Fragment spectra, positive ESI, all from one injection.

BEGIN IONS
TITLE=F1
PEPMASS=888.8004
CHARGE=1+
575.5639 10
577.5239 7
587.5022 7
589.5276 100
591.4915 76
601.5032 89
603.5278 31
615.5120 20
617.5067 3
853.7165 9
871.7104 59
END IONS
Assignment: Tentative composition C56H106NO6+. tR 27.8 min.

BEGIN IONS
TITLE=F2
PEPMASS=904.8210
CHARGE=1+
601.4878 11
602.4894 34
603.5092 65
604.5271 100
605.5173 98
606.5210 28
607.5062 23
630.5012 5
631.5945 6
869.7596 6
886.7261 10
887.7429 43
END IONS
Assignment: Tentative composition C57H108NO6+. What was isolated is the M+2 isotope of that ion. tR 28.0 min.

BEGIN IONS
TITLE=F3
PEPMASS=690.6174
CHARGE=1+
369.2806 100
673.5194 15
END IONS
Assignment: Tentative composition C47H80NO2+. A better scan would help confirm this. tR 27.8 min.

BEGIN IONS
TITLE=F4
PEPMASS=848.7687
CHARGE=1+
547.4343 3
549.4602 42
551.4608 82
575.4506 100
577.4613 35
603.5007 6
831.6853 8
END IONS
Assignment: Tentative composition C53H102NO6+. Much of the strong signal is not assigned to this ion. tR 27.7 min.

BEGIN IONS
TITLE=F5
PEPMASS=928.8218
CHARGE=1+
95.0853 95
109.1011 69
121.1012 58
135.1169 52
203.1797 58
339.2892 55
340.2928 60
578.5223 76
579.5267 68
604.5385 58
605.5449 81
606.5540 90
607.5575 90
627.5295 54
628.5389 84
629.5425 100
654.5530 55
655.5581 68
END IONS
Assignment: The ion is C59H108NO6+. What was isolated is the M+2 isotope of that ion. Confidence 0.98. tR 27.8 min.

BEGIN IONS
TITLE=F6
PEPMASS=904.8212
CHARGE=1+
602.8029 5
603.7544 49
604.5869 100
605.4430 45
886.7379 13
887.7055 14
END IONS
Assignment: Tentative composition C57H108NO6+. What was isolated is the M+2 isotope of that ion. tR 27.9 min.

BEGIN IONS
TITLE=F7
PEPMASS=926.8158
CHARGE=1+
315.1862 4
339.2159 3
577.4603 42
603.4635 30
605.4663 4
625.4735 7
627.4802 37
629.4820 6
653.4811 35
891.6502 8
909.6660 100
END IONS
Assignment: Tentative composition C59H108NO6+. Much of the strong signal is not assigned to this ion. tR 27.8 min.

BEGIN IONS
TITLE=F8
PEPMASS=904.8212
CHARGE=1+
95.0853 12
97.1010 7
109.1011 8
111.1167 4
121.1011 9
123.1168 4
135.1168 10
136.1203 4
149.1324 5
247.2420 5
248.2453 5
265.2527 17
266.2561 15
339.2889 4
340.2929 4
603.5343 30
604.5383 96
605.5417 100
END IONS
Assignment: The ion is C57H108NO6+. What was isolated is the M+2 isotope of that ion. tR 27.9 min.

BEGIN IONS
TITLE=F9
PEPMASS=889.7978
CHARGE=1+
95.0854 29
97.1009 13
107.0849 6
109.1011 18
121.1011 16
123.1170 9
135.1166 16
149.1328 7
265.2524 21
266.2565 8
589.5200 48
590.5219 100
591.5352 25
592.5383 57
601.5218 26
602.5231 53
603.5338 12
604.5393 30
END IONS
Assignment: Small ions: 149.1328 C11H17+, 135.1166 C10H15+, 123.1170 C9H15+, 121.1011 C9H13+, 109.1011 C8H13+, 107.0849 C8H11+, 97.1009 C7H13+, 95.0854 C7H11+. tR 27.7 min.

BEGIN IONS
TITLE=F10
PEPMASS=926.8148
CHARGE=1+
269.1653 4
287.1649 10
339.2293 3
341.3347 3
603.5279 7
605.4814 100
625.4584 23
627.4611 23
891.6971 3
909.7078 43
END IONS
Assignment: Tentative composition C59H108NO6+. tR 27.9 min.

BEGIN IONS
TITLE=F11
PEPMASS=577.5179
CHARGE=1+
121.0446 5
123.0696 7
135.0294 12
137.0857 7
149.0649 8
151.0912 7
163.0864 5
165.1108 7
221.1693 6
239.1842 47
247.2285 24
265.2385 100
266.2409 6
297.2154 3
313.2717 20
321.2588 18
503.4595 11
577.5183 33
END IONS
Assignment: The ion is C37H69O4+. A better scan would help confirm this. Much of the strong signal is not assigned to this ion. tR 27.9 min.

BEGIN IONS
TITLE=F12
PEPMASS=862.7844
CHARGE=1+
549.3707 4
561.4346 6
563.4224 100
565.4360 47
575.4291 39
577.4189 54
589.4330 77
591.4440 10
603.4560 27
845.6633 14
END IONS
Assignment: The ion is C54H104NO6+. A better scan would help confirm this. Much of the strong signal is not assigned to this ion. tR 27.8 min.

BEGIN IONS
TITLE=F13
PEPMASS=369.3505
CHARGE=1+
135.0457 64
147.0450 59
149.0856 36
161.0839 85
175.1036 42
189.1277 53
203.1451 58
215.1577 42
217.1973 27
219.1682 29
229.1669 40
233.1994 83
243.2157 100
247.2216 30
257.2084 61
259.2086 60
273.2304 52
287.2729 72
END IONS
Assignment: The ion is C27H45+. A better scan would help confirm this. Much of the strong signal is not assigned to this ion. tR 27.7 min.

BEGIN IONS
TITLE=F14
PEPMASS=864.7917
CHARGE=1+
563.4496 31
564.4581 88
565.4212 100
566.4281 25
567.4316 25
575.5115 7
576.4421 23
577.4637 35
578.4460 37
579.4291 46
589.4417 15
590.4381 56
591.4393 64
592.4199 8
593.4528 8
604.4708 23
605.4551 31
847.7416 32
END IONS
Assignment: Tentative composition C54H104NO6+. What was isolated is the M+2 isotope of that ion. tR 27.8 min.

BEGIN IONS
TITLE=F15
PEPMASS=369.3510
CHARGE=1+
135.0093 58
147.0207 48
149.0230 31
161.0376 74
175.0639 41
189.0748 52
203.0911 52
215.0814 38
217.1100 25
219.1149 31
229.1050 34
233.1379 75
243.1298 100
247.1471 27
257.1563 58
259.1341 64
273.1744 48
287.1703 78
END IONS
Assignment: The ion is C27H45+. A better scan would help confirm this. Much of the strong signal is not assigned to this ion. tR 28.1 min.

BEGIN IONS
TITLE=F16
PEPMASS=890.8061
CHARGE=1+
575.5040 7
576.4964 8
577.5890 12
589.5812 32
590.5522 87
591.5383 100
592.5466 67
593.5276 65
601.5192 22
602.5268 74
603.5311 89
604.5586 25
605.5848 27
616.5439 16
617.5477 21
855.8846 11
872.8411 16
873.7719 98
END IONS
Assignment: The ion is C56H106NO6+. What was isolated is the M+2 isotope of that ion. tR 27.8 min.

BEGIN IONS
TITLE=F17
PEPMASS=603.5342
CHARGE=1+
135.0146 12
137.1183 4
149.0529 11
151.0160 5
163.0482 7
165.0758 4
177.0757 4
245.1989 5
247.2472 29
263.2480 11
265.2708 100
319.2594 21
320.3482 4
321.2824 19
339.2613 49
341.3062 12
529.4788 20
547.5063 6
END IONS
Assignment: Tentative composition C39H71O4+. A better scan would help confirm this. Much of the strong signal is not assigned to this ion. tR 28.1 min.

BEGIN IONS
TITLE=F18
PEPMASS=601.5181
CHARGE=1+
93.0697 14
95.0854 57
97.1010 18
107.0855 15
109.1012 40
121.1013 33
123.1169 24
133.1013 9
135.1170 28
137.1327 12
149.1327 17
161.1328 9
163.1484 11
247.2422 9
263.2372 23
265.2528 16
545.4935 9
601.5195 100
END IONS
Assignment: Tentative composition C39H69O4+. Confidence 0.85. tR 27.7 min.
Annotated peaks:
- m/z 93.0697 C7H9+
- m/z 95.0854 C7H11+
- m/z 97.1010 C7H13+
- m/z 107.0855 C8H11+
- m/z 109.1012 C8H13+
- m/z 121.1013 C9H13+
- m/z 123.1169 C9H15+
- m/z 133.1013 C10H13+
- m/z 135.1170 C10H15+
- m/z 137.1327 C10H17+
- m/z 149.1327 C11H17+
- m/z 161.1328 C12H17+
- m/z 163.1484 C12H19+
- m/z 247.2422 C18H31+
- m/z 263.2372 C18H31O+
- m/z 265.2528 C18H33O+
- m/z 545.4935 C36H65O3+ (C3H4O lost)
- m/z 601.5195 C39H69O4+ precursor

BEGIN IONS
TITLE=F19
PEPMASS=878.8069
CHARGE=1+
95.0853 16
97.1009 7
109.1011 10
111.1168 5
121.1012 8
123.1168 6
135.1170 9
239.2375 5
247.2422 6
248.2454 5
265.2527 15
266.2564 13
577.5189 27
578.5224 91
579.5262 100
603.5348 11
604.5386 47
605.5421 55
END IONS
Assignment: Tentative composition C55H106NO6+. What was isolated is the M+2 isotope of that ion. tR 27.9 min.

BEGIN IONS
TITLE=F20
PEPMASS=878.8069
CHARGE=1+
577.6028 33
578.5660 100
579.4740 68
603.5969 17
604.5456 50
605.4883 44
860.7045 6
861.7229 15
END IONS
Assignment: Tentative composition C55H106NO6+. What was isolated is the M+2 isotope of that ion. tR 27.9 min.

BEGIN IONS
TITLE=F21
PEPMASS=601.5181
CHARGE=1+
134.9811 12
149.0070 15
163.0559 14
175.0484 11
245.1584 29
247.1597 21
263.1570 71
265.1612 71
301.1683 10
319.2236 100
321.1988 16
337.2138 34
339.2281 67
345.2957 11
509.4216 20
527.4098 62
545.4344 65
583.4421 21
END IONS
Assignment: Tentative composition C39H69O4+. A better scan would help confirm this. Much of the strong signal is not assigned to this ion. tR 27.7 min.

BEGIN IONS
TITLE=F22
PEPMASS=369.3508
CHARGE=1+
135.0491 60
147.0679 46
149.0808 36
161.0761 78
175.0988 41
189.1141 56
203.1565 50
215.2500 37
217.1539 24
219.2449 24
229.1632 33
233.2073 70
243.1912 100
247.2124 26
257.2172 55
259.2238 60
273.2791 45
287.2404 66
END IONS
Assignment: The ion is C27H45+. A better scan would help confirm this. Much of the strong signal is not assigned to this ion. tR 27.8 min.

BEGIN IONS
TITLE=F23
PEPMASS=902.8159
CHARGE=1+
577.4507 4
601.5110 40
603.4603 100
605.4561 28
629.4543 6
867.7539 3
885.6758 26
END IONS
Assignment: The ion is C57H108NO6+. A better scan would help confirm this. Much of the strong signal is not assigned to this ion. tR 28.1 min.

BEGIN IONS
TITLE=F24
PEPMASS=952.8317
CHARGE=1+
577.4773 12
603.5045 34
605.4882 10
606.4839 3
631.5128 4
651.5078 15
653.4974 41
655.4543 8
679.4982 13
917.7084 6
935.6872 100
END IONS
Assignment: Tentative composition C61H110NO6+. Much of the strong signal is not assigned to this ion. tR 27.8 min.

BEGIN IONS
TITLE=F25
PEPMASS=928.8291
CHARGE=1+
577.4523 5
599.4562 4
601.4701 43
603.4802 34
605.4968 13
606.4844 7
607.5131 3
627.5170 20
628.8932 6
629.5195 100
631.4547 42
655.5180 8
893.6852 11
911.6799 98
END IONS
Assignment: Tentative composition C59H110NO6+. A better scan would help confirm this. tR 28.0 min.

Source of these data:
Instrument: LTQ Velos ETD
This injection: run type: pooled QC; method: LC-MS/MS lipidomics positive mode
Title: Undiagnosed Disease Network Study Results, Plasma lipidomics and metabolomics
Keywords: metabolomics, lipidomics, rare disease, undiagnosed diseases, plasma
